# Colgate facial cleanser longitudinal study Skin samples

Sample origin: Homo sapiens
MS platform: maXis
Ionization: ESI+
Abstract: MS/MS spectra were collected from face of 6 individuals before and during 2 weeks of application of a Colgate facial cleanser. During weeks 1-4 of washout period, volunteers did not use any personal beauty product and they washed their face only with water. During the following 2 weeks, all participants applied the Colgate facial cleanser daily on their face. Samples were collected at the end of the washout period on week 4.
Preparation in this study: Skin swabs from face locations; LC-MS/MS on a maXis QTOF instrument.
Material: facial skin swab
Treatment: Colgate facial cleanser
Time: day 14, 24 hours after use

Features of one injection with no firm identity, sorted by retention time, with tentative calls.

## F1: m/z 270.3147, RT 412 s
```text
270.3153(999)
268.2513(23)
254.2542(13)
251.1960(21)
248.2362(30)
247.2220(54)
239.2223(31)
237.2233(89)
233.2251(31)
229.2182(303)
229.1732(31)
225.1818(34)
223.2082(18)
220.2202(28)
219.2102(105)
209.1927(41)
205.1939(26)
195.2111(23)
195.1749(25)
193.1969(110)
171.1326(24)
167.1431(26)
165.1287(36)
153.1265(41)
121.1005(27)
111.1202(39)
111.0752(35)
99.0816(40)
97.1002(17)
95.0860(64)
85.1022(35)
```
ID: Ion formula probably C18H40N+.

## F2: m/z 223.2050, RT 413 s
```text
223.2040(999) C15H27O+ (precursor)
210.1294(30)
207.0551(25)
206.1968(49)
206.1598(31)
205.1944(310) C15H25+ loss of H2O
195.1118(30)
167.1373(33)
164.1489(38)
163.1494(19)
149.1313(59) C11H17+ loss of C4H10O
140.1135(35)
139.1078(70)
135.1166(103) C10H15+ loss of C5H12O
123.1124(41)
111.0857(25)
110.0634(13)
108.8820(13)
97.1014(38) C7H13+
95.0838(26)
```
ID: Likely formula C15H26O ([M+H]+, ion C15H27O+).
Candidates for C15H26O [M+H]+, with the chance of each: Guaiol(-), CC1CCC(C(C)(C)O)CC2=C1CCC2C: 34% | C=C(C)C1CC(C)C2C(O)CCC(C)C2C1: 12% | Patchoulol, CC1CCC2(O)C(C)(C)C3CCC2(C)C1C3: 9% | other: 45%

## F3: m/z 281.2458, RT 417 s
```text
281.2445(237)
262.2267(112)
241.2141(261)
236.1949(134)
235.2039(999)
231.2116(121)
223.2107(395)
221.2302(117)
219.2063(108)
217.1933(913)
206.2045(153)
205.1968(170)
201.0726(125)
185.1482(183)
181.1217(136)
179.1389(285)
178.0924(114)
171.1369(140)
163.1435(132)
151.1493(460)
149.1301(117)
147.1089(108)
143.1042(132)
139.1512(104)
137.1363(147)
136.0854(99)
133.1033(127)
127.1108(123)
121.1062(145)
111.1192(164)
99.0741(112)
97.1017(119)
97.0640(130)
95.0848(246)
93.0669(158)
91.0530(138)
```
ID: Tentatively the lipid FA 16:2 ethyl ester (C18H32O2, [M+H]+).

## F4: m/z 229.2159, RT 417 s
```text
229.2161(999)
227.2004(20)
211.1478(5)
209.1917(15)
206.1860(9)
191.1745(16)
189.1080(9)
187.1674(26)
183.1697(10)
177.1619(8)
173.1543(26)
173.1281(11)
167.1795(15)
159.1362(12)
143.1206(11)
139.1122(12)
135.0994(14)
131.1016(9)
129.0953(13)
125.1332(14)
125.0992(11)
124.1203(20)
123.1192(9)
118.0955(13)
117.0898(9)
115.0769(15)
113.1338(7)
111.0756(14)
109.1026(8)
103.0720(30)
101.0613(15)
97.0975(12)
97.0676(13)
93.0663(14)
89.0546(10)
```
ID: Ion formula probably C14H29O2+.

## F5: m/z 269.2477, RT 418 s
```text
269.2447(125) C17H33O2+ (precursor)
252.2417(47)
251.2381(93) C17H31O+ loss of H2O
247.2232(203)
233.2284(124)
230.2190(148)
229.2152(999) C14H29O2+ loss of C3H4
211.2038(183) C14H27O+ loss of C3H6O
209.2269(51) C15H29+ loss of C2H4O2
137.1275(51)
121.0993(42)
111.1158(61) C8H15+
97.0982(88)
95.0832(63)
```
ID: The ion is C17H33O2+. A better scan would help confirm this.

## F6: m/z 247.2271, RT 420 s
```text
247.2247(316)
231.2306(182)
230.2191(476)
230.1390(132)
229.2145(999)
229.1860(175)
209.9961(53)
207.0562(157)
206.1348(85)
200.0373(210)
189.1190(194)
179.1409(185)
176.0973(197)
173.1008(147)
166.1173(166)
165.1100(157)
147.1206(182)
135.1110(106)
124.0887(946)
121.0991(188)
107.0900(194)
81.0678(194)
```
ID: Ion formula probably C14H31O3+. A better scan would help confirm this.

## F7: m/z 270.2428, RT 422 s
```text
247.2278(237)
230.2174(156)
229.2159(999) C14H29O2+ loss of C2H3N
212.2109(73)
211.2046(641) C14H27O+ loss of C2H5NO
95.0855(53) C7H11+
```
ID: Ion formula probably C16H32NO2+.

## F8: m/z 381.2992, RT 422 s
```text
381.3004(724) C23H41O4+ (precursor)
379.3374(84)
379.2568(100)
379.1690(67)
372.2499(53)
364.2946(89)
363.3373(55)
363.2829(176)
341.2104(48)
290.2567(226)
289.2524(999) C20H33O+ loss of C3H8O3
285.1999(53)
272.2418(58)
271.2417(258) C20H31+
233.1896(71) C16H25O+
231.1547(85)
229.1951(95)
217.1450(59)
215.1803(70)
213.1568(53)
195.1783(51)
191.1810(189)
191.1533(51)
177.1653(85)
175.1557(61)
169.0496(51) C8H9O4+
168.1033(65)
161.1381(89)
150.1358(81)
139.1125(63) C9H15O+
123.1150(48)
115.0852(49)
109.1032(123)
105.0717(79)
103.0386(50) C4H7O3+
95.0859(244) C7H11+
```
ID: Tentatively the lipid MG 20:3 (C23H40O4, [M+H]+).

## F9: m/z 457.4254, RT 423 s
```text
439.3555(60)
247.2289(183)
230.2133(59)
229.2146(538) C14H29O2+
212.2110(126)
211.2059(999) C14H27O+
193.2000(50)
189.1556(46)
137.1371(49)
121.1028(48)
109.1027(48)
95.0884(113)
79.0521(40)
```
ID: Ion formula probably C28H57O4+. A better scan would help confirm this.

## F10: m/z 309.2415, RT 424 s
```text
309.2403(699) C19H33O3+ (precursor)
307.2679(181)
307.2260(216)
307.1620(67)
303.1854(74)
287.0747(80)
277.2165(999) C18H29O2+ loss of CH4O
263.1973(77)
261.2274(69)
250.2246(68)
249.2155(152)
247.2294(75)
229.2231(73)
203.1214(75)
195.1726(65) C13H23O+
175.1298(60)
167.1132(63)
164.1553(79)
163.1078(60)
162.1375(82)
161.1380(107)
153.1253(61)
152.1117(72)
151.1114(245) C10H15O+
137.1358(107)
134.1064(67)
133.1008(55) C10H13+
111.1187(55)
110.1023(58)
109.0940(61)
99.0811(73) C6H11O+
98.0720(111)
97.0964(110)
95.0854(153) C7H11+
93.0716(115)
81.0687(99) C6H9+
```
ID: Ion formula probably C19H33O3+.

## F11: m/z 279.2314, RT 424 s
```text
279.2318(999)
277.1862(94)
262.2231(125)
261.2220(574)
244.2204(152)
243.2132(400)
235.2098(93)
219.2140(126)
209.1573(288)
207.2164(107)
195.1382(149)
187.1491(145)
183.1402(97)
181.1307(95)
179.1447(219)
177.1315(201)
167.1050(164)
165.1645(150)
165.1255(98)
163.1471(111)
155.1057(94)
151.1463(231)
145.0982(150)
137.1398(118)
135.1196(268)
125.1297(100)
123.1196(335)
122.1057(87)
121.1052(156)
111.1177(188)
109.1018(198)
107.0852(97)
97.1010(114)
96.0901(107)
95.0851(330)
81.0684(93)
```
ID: The ion is C18H31O2+.

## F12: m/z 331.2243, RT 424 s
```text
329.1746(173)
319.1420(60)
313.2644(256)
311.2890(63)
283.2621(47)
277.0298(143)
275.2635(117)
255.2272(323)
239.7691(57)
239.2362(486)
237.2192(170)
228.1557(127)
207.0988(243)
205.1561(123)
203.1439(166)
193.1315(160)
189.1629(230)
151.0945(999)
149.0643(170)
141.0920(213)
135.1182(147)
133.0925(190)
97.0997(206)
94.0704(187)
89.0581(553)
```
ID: Low-mass fragments fit 141.0920 C8H13O2+, 97.0997 C7H13+.

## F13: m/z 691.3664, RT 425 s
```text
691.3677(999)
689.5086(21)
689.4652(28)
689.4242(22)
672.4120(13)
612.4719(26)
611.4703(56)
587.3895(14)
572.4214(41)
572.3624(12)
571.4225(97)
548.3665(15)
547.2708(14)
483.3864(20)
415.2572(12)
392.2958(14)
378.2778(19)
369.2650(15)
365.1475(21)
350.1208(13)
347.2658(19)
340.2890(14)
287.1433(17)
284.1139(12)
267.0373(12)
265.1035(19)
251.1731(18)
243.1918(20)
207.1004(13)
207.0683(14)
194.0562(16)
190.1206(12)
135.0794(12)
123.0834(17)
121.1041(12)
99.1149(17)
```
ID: Ion formula probably C35H56NaO12+. A better scan would help confirm this.

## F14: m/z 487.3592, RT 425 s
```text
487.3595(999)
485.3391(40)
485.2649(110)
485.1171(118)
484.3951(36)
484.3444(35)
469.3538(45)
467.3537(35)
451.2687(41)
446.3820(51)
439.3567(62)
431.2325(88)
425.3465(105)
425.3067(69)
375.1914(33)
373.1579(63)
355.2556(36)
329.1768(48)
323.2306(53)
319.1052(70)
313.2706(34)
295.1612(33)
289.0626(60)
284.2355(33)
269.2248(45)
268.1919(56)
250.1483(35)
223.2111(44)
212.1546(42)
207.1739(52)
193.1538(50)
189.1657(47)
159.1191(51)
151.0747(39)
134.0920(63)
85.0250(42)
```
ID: Ion formula probably C25H52NaO7+. This ion alone may not settle the call.

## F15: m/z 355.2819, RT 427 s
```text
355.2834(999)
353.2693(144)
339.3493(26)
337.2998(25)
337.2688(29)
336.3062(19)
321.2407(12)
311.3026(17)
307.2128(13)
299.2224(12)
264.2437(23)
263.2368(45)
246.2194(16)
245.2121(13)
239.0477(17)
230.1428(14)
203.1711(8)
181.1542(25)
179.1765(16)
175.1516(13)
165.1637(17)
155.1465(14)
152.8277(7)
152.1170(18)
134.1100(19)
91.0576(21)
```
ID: The ion is C21H39O4+. A better scan would help confirm this.
